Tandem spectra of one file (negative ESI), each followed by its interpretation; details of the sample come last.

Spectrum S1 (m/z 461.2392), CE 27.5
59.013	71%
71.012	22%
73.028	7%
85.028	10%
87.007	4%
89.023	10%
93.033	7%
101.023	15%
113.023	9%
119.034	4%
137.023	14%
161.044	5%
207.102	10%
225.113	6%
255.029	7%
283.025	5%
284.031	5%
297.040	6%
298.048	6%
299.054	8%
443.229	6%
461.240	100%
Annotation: Candidate ion formulas, none certain: C23H33N4O6-, score 0.16. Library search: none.

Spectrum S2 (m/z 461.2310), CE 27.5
78.958	9%
110.984	8%
167.011	3%
185.021	7%
195.139	9% = C12H19O2-
207.101	2%
223.133	8% = C13H19O3-
256.131	2%
275.202	5% = C18H27O2- loss of C4H11O6P
293.212	100% = C18H29O3- loss of C4H9O5P
294.215	11%
461.232	19% = C22H38O8P- (precursor)
Annotation: C22H38O8P-; most likely C22H39O8P as [M-H]-. No structure assigned.
Candidates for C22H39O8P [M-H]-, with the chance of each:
- CCC=CCC1OC1CC=CCCCCCCCC(=O)OCC(O)COP(=O)(O)OC (in silico) (0.15)
- CCCCCC(=O)C=CC=CCCCCCCCC(=O)OCC(O)COP(=O)(O)OC (in silico) (0.07)
- other (0.78)

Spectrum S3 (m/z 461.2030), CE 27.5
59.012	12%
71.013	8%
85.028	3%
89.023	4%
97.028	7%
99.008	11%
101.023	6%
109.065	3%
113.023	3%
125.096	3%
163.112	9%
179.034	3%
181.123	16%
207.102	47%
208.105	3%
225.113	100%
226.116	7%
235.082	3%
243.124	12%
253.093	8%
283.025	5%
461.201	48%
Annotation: Candidate ion formulas, none certain: C22H29N4O7-, score 0.12. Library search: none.

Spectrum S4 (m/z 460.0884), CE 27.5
243.029	9%
244.038	9%
258.017	9%
259.025	18% = C13H7O6-
271.025	26%
272.032	54% = C14H8O6-•
285.004	18%
285.040	11% = C15H9O6- loss of C6H9NO5
287.020	100%
288.023	10%
298.036	9% = C15H8NO6- loss of C6H10O5
300.027	12% = C15H8O7-•
301.035	15% = C15H9O7- loss of C6H9NO4
310.035	8%
311.045	9%
313.035	11% = C16H9O7- loss of C5H9NO4
330.037	8%
340.046	45% = C17H10NO7- loss of C4H8O4
343.046	7% = C17H11O8- loss of C4H7NO3
370.057	38% = C18H12NO8- loss of C3H6O3
420.070	45% = C19H16O11-•
460.089	62% = C21H18NO11- (precursor)
Annotation: Ion formula probably C21H18NO11-.
Candidates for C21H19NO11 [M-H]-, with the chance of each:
- COc1c(O)cc2oc(-c3ccc(O)c(O)c3)c(ONC(C=O)CCC(=O)O)c(=O)c2c1O (0.12)
- other (0.88)

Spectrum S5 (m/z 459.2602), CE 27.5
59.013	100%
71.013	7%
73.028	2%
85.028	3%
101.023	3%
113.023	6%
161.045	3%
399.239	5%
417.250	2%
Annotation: Candidate ion formulas, none certain: C24H35N4O5-, score 0.14. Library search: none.

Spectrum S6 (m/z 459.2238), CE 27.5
59.013	29%
69.033	2%
71.013	5%
89.023	5%
101.023	5%
161.045	2%
167.107	3%
179.143	3%
195.138	10% = C12H19O2-
205.123	9% = C13H17O2-
223.134	100% = C13H19O3-
224.137	7%
253.093	19% = C9H17O8-
459.224	4% = C22H35O10- (precursor)
Annotation: C22H35O10-; most likely C22H36O10 as [M-H]-. No structure assigned.

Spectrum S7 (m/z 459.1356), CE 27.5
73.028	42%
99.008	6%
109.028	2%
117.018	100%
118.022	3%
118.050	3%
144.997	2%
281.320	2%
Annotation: Candidate ion formulas, none certain: C17H23N4O11-, score 0.14. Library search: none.

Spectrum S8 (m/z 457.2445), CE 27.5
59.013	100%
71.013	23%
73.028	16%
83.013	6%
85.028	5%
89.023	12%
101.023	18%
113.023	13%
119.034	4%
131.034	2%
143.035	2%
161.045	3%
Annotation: Candidate ion formulas, none certain: C24H33N4O5-, score 0.28. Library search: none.

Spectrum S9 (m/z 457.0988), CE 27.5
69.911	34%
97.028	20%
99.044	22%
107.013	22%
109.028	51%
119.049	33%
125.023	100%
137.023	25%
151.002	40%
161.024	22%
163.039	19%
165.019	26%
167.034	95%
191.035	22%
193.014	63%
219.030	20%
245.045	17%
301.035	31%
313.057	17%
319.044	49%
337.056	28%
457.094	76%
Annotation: No confident formula. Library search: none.

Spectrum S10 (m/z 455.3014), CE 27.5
59.013	5%
78.958	3%
109.065	6%
170.058	3%
207.103	5% = C12H15O3-
227.202	20% = C14H27O2-
277.181	100% = C17H25O3- loss of C8H18O4
278.184	9%
279.196	28% = C17H27O3- loss of C8H16O4
295.160	2%
295.191	45%
296.195	6%
338.819	2%
363.254	18% = C22H35O4- loss of C3H8O3
369.228	48% = C20H33O6- loss of C5H10O
370.232	6%
381.267	3%
Annotation: C25H43O7-; most likely C25H44O7 as [M-H]-. No structure assigned.

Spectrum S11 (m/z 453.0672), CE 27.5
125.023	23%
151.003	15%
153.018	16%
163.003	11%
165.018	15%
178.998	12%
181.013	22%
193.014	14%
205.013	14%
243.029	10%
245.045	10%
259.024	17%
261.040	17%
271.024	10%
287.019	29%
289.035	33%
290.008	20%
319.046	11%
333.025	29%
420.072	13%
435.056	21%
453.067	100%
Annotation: C19H17O13-; most likely C19H18O13 as [M-H]-. No structure assigned.

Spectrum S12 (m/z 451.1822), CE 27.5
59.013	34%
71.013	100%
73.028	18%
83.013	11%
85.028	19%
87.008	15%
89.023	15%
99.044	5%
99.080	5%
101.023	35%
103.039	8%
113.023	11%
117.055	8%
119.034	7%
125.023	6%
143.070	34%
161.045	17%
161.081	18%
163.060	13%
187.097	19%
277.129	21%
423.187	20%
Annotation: Candidate ion formulas, none certain: C20H27N4O8-, score 0.11. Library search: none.

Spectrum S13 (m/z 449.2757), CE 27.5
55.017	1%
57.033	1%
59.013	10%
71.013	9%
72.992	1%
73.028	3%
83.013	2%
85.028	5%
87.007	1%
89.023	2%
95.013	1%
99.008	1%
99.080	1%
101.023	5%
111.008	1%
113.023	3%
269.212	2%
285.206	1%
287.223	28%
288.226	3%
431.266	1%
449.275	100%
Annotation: Neutral losses: C6H10O5 to 287.223. Candidate ion formulas, none certain: C23H37N4O5-, score 0.56. If right, neutral C23H38N4O5, [M-H]-. Assuming C23H37N4O5-: main product ions: 431.266 C23H35N4O4-, 287.223 C16H31O4-, 269.212 C16H29O3-. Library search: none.

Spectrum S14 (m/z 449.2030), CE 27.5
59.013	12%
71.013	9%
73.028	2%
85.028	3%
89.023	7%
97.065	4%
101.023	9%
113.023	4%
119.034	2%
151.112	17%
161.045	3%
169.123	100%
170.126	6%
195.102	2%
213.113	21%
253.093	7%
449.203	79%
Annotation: Candidate ion formulas, none certain: C21H29N4O7-, score 0.14. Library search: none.

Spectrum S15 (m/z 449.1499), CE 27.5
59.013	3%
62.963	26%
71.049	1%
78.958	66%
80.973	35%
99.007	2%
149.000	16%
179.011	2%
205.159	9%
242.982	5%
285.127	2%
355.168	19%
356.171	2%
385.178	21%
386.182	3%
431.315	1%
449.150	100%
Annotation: C19H31O8P2-; most likely C19H32O8P2 as [M-H]-. No structure assigned.

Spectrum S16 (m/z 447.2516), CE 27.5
78.958	5%
110.984	4%
167.011	2%
185.021	4%
279.233	100% = C18H31O2- loss of C4H9O5P
280.236	13%
447.252	6% = C22H40O7P- (precursor)
Annotation: Tentatively CCCCCC=CCC=CCCCCCCCC(=O)OCC(O)COP(=O)(O)OC or a related isomer (C22H41O7P, [M-H]-). Likely class: Glycerophospholipids.
Candidates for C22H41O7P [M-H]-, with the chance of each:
- CCCCCC=CCC=CCCCCCCCC(=O)OCC(O)COP(=O)(O)OC (0.55)
- CCCCCC=CCC=CCCCCCCCC(=O)OC(CO)COP(=O)(O)OC (in silico) (0.06)
- other (0.39)

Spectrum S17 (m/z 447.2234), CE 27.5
59.013	5%
71.012	3%
89.023	2%
101.023	4%
125.096	2%
167.143	2%
211.133	100% = C12H19O3-
212.137	7%
253.093	11% = C9H17O8- loss of C12H18O2
Annotation: C21H35O10-; most likely C21H36O10 as [M-H]-. No structure assigned.

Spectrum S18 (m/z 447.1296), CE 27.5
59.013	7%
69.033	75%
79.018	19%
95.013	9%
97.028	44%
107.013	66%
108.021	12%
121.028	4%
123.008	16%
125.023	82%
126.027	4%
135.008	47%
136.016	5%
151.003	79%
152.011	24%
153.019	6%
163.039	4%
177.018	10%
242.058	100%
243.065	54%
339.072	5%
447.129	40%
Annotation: Ion formula probably C22H23O10-. This spectrum alone may not be enough to confirm it.

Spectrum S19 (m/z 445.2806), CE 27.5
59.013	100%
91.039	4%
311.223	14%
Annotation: Candidate ion formulas, none certain: C24H37N4O4-, score 0.08. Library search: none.

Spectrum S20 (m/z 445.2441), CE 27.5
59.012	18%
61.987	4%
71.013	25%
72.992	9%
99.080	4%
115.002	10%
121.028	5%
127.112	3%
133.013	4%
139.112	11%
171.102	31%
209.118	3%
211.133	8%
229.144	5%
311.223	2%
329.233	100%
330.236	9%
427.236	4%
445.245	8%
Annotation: Candidate ion formulas, none certain: C23H33N4O5-, score 0.17. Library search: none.

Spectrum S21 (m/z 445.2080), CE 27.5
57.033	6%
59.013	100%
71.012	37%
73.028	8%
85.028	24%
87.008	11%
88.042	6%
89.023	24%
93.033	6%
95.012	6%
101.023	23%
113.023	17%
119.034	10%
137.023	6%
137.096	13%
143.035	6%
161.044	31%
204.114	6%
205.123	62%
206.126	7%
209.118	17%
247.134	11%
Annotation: Candidate ion formulas, none certain: C22H29N4O6-, score 0.09. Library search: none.

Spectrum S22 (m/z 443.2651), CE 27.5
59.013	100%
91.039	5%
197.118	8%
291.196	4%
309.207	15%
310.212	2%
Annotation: Candidate ion formulas, none certain: C24H35N4O4-, score 0.29. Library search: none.

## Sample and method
Source given for the study: Bombax ceiba
Mass spectrometer: Q Exactive
Dataset: Reference metabolome of Bombax ceiba, several tissues, redundant spectra removed
